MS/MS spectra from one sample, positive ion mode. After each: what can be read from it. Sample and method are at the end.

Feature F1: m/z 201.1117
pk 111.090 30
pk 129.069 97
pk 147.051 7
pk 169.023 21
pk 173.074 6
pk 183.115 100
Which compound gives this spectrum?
Ion formula probably C10H17O4+. This scan alone may not settle the call. Much of the strong signal is not assigned to this ion. RT 19 s.

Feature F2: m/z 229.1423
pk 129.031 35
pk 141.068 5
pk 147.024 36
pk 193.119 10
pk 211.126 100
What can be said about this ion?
Ion formula probably C12H21O4+. This scan alone may not settle the call. Much of the strong signal is not assigned to this ion. RT 7 s.

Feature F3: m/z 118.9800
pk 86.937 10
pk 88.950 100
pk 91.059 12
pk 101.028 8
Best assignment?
Likely inorganic or metal-containing ion. Estimated probability 0.80. RT 8 s.

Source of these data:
Instrument: LTQ Orbitrap Velos (Thermo Scientific)
Study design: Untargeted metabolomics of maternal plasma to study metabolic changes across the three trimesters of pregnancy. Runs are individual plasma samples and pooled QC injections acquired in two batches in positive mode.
Preparation in this study: Plasma extraction, reverse phase LC-MS on LTQ Orbitrap Velos, positive electrospray ionization, two analytical batches with pooled QC injections.
Run type: pooled QC
Data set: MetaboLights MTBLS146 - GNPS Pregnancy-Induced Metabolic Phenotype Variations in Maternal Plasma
Keywords: Homo sapiens
